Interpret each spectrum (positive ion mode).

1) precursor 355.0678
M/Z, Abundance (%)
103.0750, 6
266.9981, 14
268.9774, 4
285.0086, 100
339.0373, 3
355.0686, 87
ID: Likely siloxane background ion. Elutes at 4433 s.

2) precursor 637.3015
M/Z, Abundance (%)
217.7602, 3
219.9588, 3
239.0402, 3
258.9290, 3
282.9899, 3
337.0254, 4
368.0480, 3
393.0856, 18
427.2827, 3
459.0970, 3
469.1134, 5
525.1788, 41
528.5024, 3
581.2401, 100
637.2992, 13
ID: Neutral losses: C4H8 to 581.2401. Tentative formulas, best first: C27H50NaO15+ 0.51. The first would be C27H50O15 as [M+Na]+. Under C27H50NaO15+: peaks explained: 581.2401 C23H42NaO15+, 525.1788 C19H34NaO15+, 469.1134 C15H26NaO15+, 393.0856 C11H21O15+. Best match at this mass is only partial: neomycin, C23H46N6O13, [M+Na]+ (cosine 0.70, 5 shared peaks). Elutes at 4435 s.

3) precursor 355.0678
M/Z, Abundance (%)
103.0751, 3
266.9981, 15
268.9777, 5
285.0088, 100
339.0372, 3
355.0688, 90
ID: Likely siloxane background ion. Elutes at 4560 s.

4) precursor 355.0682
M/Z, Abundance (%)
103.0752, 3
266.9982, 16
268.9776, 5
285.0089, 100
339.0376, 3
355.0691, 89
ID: Likely siloxane background ion. Elutes at 4694 s.

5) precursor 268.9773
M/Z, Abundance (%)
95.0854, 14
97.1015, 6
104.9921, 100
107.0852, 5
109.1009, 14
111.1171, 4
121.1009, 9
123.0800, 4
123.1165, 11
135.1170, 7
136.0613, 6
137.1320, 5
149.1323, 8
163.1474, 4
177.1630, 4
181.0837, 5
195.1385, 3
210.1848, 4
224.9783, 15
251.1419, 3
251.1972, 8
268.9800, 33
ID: No formula scored well. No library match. Elutes at 4740 s.

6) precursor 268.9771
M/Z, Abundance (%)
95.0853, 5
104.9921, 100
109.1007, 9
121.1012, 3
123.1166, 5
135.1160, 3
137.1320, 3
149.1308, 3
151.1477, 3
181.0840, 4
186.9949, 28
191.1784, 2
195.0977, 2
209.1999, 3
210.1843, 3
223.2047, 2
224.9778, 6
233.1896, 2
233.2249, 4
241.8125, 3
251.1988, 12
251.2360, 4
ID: No formula scored well. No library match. Elutes at 4807 s.

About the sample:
Species: Mus musculus
MS platform: LTQ Orbitrap Velos
Time: 6 days
Treatment: mock (PBS)
Material: brain cortex
Strain: C57BL/6J
Extract: MPLEx chloroform/methanol, lipid phase
Method: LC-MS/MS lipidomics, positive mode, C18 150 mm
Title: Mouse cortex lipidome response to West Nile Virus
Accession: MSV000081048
